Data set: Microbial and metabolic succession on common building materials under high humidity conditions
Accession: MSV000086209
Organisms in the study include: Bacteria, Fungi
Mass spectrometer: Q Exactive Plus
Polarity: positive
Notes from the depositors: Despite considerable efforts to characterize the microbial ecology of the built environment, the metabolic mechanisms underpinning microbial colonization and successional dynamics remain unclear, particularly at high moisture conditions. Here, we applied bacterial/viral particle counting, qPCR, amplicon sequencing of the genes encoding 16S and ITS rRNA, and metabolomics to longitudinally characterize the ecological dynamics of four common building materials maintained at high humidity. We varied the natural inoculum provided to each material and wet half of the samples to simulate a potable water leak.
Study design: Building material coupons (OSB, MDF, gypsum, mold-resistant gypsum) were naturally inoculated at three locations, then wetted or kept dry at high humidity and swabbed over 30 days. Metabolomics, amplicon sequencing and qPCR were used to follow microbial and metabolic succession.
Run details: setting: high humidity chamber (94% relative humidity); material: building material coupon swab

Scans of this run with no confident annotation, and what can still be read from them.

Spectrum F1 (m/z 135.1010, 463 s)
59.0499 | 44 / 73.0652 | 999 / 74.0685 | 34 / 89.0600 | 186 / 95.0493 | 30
[M+H]+ of C6H14O3, probably 2-(2-Ethoxyethoxy)ethanol, CCOCCOCCO. Likely class: Organooxygen compounds. (p = 0.80).
Structure candidates for C6H14O3 [M+H]+, most likely first: 2-(2-Ethoxyethoxy)ethanol, CCOCCOCCO, p=80%; other, p=20%
Fragment ions: m/z 59.0499 C3H7O+ loss of C3H8O2; m/z 73.0652 C4H9O+ (piece *CCOCC); m/z 89.0600 C4H9O2+ loss of C2H6O

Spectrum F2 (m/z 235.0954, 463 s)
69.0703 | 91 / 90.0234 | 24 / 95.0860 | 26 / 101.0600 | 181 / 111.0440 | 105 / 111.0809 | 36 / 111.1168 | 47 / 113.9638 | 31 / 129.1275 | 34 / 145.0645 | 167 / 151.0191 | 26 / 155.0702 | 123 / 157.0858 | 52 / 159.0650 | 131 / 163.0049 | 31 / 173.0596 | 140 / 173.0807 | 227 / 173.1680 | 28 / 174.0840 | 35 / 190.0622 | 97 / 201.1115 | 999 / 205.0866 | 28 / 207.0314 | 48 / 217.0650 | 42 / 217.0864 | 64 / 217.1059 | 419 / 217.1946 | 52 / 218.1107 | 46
Best ion formula, uncertain: C13H15O4+. Much of the strong signal is not assigned to this ion.

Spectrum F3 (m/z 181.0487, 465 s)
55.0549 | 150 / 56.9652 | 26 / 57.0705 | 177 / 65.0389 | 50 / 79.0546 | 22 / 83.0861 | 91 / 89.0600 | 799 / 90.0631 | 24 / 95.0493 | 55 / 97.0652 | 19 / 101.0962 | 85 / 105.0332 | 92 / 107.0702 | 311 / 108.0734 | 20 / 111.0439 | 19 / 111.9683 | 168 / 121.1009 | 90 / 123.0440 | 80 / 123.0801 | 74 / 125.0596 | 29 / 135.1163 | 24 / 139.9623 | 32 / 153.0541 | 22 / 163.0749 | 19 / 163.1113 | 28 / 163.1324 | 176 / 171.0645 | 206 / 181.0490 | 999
Best ion formula, uncertain: C9H9O4+.

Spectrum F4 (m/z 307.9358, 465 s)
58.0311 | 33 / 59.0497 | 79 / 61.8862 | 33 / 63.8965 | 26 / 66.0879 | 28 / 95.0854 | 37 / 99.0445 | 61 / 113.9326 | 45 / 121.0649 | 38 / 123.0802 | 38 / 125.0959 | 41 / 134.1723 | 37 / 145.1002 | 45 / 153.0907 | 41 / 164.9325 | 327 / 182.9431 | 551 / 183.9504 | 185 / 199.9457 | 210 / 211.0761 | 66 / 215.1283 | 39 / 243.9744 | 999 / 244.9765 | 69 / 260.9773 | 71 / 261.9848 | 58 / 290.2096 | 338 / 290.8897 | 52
Reads as inorganic or metal-containing ion. (p = 0.80)

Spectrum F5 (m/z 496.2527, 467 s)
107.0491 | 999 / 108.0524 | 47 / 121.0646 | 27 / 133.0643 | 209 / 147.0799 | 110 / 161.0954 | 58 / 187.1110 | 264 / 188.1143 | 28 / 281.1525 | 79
Tentatively OCC1OC(OC(CCc2ccc(O)cc2)CC(O)CCc2ccc(O)cc2)C(O)C(O)C1O or a related isomer (C25H34O9, [M+NH4]+). (p = 0.52).
Structure candidates for C25H34O9 [M+NH4]+, most likely first: OCC1OC(OC(CCc2ccc(O)cc2)CC(O)CCc2ccc(O)cc2)C(O)C(O)C1O, p=52%; OCC1OC(OC(CCc2ccc(O)cc2)C(O)CCCc2ccc(O)cc2)C(O)C(O)C1O, p=6%; other, p=42%
Fragment ions: m/z 107.0491 C7H7O+; m/z 133.0643 C9H9O+; m/z 147.0799 C10H11O+; m/z 161.0954 C11H13O+; m/z 187.1110 C13H15O+

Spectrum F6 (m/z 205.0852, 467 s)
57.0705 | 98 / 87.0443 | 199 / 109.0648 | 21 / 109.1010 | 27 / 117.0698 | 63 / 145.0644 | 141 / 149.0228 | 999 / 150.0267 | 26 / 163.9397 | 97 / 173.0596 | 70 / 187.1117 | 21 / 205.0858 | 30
[M+H-H2O]+ of C12H14O4; best candidate, uncertain: Monobutyl phthalate, CCCCOC(=O)c1ccccc1C(=O)O. (p = 0.64).
Structure candidates for C12H14O4 [M+H-H2O]+, most likely first: Monobutyl phthalate, CCCCOC(=O)c1ccccc1C(=O)O, p=64%; other, p=36%
Fragment ions: m/z 57.0705 C4H9+; m/z 87.0443 C4H7O2+; m/z 117.0698 C9H9+ loss of C3H4O3; m/z 145.0644 C10H9O+ loss of C2H4O2; m/z 149.0228 C8H5O3+ loss of C4H8; m/z 173.0596 C11H9O2+ loss of CH4O; m/z 205.0858 precursor

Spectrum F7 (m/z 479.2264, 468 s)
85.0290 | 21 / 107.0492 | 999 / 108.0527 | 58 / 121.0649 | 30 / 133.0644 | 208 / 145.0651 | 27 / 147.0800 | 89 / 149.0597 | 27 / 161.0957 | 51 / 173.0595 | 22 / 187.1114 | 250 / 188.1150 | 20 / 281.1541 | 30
Tentatively OCC1OC(OC(CCc2ccc(O)cc2)CC(O)CCc2ccc(O)cc2)C(O)C(O)C1O or a related isomer (C25H34O9, [M+H]+). (p = 0.61).
Structure candidates for C25H34O9 [M+H]+, most likely first: OCC1OC(OC(CCc2ccc(O)cc2)CC(O)CCc2ccc(O)cc2)C(O)C(O)C1O, p=61%; OCC1OC(OC(CCCCc2ccc(O)c(O)c2)CCc2ccc(O)cc2)C(O)C(O)C1O, p=5%; other, p=34%
Fragment ions: m/z 107.0492 C7H7O+; m/z 133.0644 C9H9O+; m/z 147.0800 C10H11O+; m/z 161.0957 C11H13O+; m/z 187.1114 C13H15O+

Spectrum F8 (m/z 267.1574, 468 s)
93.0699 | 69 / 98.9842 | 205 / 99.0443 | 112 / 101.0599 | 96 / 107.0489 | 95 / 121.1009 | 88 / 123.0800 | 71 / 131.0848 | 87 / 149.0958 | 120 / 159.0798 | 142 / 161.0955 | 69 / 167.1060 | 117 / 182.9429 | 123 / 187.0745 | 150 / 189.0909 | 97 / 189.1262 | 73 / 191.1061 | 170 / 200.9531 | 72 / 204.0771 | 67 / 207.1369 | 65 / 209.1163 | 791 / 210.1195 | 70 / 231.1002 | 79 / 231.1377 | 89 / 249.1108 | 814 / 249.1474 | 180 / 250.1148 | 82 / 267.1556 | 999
Mass differences fit H2O to 249.1474, 2 H2O to 231.1377, C6H10O4 to 121.1009. Low-mass fragments fit 131.0848 C10H11+, 121.1009 C9H13+, 101.0599 C5H9O2+, 99.0443 C5H7O2+, 93.0699 C7H9+.

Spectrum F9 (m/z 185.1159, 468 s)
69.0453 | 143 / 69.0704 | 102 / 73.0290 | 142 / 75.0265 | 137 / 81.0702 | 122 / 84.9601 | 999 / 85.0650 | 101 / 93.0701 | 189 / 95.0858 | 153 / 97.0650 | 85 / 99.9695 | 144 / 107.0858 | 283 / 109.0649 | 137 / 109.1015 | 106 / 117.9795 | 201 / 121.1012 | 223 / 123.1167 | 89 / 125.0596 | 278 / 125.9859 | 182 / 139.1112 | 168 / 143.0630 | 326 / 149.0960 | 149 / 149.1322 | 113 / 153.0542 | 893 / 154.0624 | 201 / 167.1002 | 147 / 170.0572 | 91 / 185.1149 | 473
Ion formula C10H17O3+; adduct and structure open. A better scan would help confirm this. Much of the strong signal is not assigned to this ion.

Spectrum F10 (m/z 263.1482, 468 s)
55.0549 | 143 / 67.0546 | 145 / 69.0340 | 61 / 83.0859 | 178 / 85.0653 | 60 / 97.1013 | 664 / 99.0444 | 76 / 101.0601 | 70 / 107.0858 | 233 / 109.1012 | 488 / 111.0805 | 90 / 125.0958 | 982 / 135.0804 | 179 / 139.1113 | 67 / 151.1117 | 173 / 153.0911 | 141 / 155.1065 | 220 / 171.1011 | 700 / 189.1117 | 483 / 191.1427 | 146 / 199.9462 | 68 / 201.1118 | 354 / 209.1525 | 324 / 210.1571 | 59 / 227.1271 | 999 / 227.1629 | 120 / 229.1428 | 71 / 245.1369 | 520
Probably MG 9:1;O2, C12H22O6, as [M+H]+. (p = 0.76).
Fragment ions: m/z 55.0549 C4H7+; m/z 67.0546 C5H7+; m/z 69.0340 C4H5O+; m/z 83.0859 C6H11+; m/z 85.0653 C5H9O+; m/z 97.1013 C7H13+; m/z 99.0444 C5H7O2+; m/z 101.0601 C5H9O2+; m/z 107.0858 C8H11+; m/z 109.1012 C8H13+; m/z 111.0805 C7H11O+; m/z 125.0958 C8H13O+; m/z 135.0804 C9H11O+; m/z 139.1113 C9H15O+; m/z 151.1117 C10H15O+; m/z 153.0911 C9H13O2+; m/z 155.1065 C9H15O2+; m/z 171.1011 C9H15O3+ loss of C3H8O3; m/z 189.1117 C9H17O4+ loss of C3H6O2; m/z 201.1118 C10H17O4+ loss of C2H6O2; m/z 227.1271 C12H19O4+ loss of 2 H2O; m/z 245.1369 C12H21O5+ loss of H2O

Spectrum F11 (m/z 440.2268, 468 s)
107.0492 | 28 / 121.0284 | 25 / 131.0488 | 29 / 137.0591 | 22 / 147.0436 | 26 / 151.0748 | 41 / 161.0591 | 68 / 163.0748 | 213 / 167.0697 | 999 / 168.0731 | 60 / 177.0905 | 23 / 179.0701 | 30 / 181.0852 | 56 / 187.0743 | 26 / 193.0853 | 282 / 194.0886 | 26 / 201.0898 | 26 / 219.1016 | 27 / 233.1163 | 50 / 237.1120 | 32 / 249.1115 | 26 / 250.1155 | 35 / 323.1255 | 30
[M+NH4]+ of C22H30O8; best candidate, uncertain: 5,5'-Dimethoxysecoisolariciresinol, COc1cc(CC(CO)C(CO)Cc2cc(OC)c(O)c(OC)c2)cc(OC)c1O. Likely class: Dibenzylbutane lignans. (p = 0.53).
Structure candidates for C22H30O8 [M+NH4]+, most likely first: 5,5'-Dimethoxysecoisolariciresinol, COc1cc(CC(CO)C(CO)Cc2cc(OC)c(O)c(OC)c2)cc(OC)c1O, p=53%; other, p=47%
Fragment ions: m/z 151.0748 C9H11O2+; m/z 161.0591 C10H9O2+; m/z 163.0748 C10H11O2+; m/z 167.0697 C9H11O3+; m/z 181.0852 C10H13O3+; m/z 193.0853 C11H13O3+; m/z 233.1163 C14H17O3+

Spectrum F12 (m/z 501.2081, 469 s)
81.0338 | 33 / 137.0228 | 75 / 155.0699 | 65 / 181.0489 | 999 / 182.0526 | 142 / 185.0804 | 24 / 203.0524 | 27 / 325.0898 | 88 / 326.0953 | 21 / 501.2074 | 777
Tentatively OCC1OC(OC(CCc2ccc(O)cc2)CC(O)CCc2ccc(O)cc2)C(O)C(O)C1O or a related isomer (C25H34O9, [M+Na]+). Another ion of the same compound would help confirm this. (p = 0.56).
Fragment ions: m/z 137.0228 C7H5O3+; m/z 155.0699 C8H11O3+; m/z 181.0489 C9H9O4+; m/z 501.2074 precursor

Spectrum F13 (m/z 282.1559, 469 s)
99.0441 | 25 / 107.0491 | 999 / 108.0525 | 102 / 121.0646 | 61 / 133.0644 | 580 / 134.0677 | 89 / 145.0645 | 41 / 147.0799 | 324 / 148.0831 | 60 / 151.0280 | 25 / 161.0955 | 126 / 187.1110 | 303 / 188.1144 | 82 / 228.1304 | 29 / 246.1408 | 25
Unassigned.

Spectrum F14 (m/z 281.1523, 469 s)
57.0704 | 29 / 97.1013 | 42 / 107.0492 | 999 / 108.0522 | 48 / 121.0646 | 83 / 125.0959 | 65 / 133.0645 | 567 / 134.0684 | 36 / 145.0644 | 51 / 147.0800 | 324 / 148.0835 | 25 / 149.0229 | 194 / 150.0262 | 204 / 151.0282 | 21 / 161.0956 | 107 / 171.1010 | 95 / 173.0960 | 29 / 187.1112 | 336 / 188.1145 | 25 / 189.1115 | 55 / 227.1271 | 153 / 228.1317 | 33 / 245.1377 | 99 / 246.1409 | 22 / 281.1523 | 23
Best ion formula, uncertain: C19H21O2+. This spectrum alone may not be enough to confirm it. (p = 0.62).
Fragment ions: m/z 97.1013 C7H13+; m/z 107.0492 C7H7O+; m/z 121.0646 C8H9O+; m/z 125.0959 C8H13O+; m/z 133.0645 C9H9O+; m/z 145.0644 C10H9O+; m/z 147.0800 C10H11O+; m/z 161.0956 C11H13O+; m/z 187.1112 C13H15O+ loss of C6H6O; m/z 281.1523 precursor

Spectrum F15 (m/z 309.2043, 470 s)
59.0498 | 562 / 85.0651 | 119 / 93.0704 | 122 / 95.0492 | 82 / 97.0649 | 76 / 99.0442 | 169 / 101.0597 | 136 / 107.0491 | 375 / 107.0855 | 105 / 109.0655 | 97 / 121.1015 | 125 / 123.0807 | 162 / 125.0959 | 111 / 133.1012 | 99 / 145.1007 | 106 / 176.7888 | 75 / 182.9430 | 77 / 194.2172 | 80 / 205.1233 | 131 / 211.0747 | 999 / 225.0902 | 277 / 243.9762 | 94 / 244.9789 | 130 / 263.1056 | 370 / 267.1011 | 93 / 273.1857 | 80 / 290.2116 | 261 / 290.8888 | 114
Best ion formula, uncertain: C18H29O4+. A better scan would help confirm this. (p = 0.77).
Structure candidates for C18H28O4 [M+H]+, most likely first: CCCCC(CC(=O)C1OC12CC1CCC2C1)C(=O)OCC, p=8%; CCOC(=O)CCCCCCC1C(=O)CC2OC(C)=CCC21, p=3%; CCCCCC1=CCC2C(CC(=O)C2CCC(=O)OCC)O1, p=3%; other, p=86%
Fragment ions: m/z 59.0498 C3H7O+; m/z 85.0651 C5H9O+; m/z 93.0704 C7H9+; m/z 95.0492 C6H7O+; m/z 97.0649 C6H9O+; m/z 99.0442 C5H7O2+; m/z 101.0597 C5H9O2+; m/z 107.0491 C7H7O+; m/z 107.0855 C8H11+; m/z 109.0655 C7H9O+; m/z 121.1015 C9H13+; m/z 123.0807 C8H11O+; m/z 125.0959 C8H13O+; m/z 133.1012 C10H13+; m/z 145.1007 C11H13+; m/z 205.1233 C13H17O2+; m/z 273.1857 C18H25O2+ loss of 2 H2O

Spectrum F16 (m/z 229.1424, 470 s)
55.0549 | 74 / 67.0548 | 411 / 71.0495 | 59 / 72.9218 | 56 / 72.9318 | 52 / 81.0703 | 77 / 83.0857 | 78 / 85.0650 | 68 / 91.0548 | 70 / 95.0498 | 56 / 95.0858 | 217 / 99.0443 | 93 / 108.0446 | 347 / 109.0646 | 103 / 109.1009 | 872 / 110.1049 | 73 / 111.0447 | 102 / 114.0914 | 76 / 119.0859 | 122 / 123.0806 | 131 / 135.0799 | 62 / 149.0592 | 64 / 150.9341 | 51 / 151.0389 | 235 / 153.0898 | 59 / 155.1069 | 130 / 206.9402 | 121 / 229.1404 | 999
Low-mass fragments fit 155.1069 C9H15O2+, 123.0806 C8H11O+, 111.0447 C6H7O2+, 109.1009 C8H13+, 99.0443 C5H7O2+, 95.0858 C7H11+, 95.0498 C6H7O+, 85.0650 C5H9O+, 83.0857 C6H11+, 81.0703 C6H9+, 71.0495 C4H7O+, 67.0548 C5H7+, 55.0549 C4H7+.

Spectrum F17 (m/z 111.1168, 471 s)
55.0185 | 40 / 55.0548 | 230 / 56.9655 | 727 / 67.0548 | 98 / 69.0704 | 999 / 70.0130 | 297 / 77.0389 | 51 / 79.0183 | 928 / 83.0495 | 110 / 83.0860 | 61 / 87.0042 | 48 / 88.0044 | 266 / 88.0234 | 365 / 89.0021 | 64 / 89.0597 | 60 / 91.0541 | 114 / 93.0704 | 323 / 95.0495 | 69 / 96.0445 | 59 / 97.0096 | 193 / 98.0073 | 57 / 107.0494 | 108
Ion formula C8H15+; adduct and structure open. A better scan would help confirm this. Much of the strong signal is not assigned to this ion.

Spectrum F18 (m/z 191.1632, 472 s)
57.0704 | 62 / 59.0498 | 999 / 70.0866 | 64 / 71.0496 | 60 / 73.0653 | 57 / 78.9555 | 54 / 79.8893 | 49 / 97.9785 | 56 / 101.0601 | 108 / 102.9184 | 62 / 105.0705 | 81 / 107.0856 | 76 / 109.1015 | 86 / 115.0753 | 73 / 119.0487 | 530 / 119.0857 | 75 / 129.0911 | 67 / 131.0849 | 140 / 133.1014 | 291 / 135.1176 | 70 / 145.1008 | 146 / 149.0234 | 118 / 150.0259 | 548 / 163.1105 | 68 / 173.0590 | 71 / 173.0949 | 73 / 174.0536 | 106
Best ion formula, uncertain: C10H23O3+. Much of the strong signal is not assigned to this ion.

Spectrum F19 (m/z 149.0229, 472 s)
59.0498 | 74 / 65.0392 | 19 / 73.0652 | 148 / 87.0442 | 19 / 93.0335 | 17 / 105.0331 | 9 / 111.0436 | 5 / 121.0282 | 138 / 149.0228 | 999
Ion formula C8H5O3+; adduct and structure open.
